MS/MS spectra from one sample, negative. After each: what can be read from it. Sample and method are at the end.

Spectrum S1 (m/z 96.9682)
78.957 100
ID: Likely inorganic or metal-containing ion. RT 16.4 min. CE 30.

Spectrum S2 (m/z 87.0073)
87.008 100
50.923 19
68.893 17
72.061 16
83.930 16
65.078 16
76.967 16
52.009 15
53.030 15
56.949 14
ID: Likely inorganic or metal-containing ion. RT 20.9 min. CE 30.

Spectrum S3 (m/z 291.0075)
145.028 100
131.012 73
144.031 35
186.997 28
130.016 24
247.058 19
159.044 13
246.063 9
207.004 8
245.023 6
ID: Ranked ion formulas (unconfirmed): C12H7N2O5S- (54% of fragment height). The first would be C12H8N2O5S as [M-H]-. If C12H7N2O5S-: main product ions: 159.044 C10H7O2-, 145.028 C9H5O2-. RT 17.4 min. CE 30.

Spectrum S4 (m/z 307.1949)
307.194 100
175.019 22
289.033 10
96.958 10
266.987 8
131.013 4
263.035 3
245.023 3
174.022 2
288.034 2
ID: Likely formula C15H32O4S ([M-H]-, ion C15H31O4S-). The spectrum may be mixed. RT 18.0 min. CE 30.

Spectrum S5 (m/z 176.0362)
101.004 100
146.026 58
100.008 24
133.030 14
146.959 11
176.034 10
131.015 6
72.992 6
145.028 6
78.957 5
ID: Losses from the precursor: HNCO to 133.030, C2H5NO2 to 101.004. RT 22.7 min. CE 30.

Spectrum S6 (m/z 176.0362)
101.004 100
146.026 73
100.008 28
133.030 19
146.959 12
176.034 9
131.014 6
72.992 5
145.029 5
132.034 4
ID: Losses from the precursor: HNCO to 133.030, C2H5NO2 to 101.004. RT 29.5 min. CE 30.

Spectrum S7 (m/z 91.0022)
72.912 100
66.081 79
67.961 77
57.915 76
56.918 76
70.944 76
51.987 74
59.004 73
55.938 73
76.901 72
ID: Likely inorganic or metal-containing ion. RT 29.0 min. CE 30.

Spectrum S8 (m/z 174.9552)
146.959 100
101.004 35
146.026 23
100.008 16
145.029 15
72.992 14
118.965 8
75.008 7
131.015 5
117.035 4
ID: Losses from the precursor: CO to 146.959. RT 23.5 min. CE 30.

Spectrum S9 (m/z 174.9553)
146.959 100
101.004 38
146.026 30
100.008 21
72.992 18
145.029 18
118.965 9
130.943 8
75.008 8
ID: Losses from the precursor: CO to 146.959. RT 28.0 min. CE 30.

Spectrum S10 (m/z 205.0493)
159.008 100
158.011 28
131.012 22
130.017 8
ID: Ranked ion formulas (unconfirmed): C5H10N4O3P- (95% of fragment height). RT 18.8 min. CE 30.

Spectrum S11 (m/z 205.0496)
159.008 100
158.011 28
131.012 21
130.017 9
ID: Ranked ion formulas (unconfirmed): C5H10N4O3P- (91% of fragment height). RT 14.6 min. CE 30.

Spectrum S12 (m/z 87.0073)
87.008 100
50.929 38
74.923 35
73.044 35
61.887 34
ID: Likely inorganic or metal-containing ion. RT 19.7 min. CE 30.

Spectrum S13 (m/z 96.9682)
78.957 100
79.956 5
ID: Likely inorganic or metal-containing ion. RT 14.8 min. CE 30.

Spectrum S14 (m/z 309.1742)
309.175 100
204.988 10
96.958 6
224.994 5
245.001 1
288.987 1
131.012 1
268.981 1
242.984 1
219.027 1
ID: Probably not a sample metabolite as such: magnesium adduct ion, MgC16H29O2S-. RT 16.5 min. CE 30.

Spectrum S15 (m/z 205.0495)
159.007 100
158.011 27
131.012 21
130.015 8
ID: Losses from the precursor: C2H6O to 159.007. Ranked ion formulas (unconfirmed): C5H10N4O3P- (84% of fragment height). RT 15.4 min. CE 30.

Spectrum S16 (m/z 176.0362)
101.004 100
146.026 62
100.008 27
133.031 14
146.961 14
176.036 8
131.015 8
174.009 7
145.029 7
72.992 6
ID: Losses from the precursor: HNCO to 133.031, C2H5NO2 to 101.004. RT 24.4 min. CE 30.

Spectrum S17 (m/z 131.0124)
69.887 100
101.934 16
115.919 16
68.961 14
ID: Likely inorganic or metal-containing ion. RT 15.5 min. CE 30.

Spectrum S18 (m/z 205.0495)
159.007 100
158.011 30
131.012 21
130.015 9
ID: Losses from the precursor: C2H6O to 159.007. Ranked ion formulas (unconfirmed): C5H10N4O3P- (84% of fragment height). RT 16.6 min. CE 30.

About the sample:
Source: Homo sapiens
Instrument: Agilent 6545 QTOF
Study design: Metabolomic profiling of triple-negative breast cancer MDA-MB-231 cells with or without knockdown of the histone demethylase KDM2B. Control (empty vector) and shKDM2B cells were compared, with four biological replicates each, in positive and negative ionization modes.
This injection: genotype: control (empty vector); strain: MDA-MB-231; material: breast cancer cells; extract: 80% methanol; chromatography: Reversed phase; Agilent InfityLab Poroshell 120 SB-C18 (100 x 2.1mm, 2.7um)
Study: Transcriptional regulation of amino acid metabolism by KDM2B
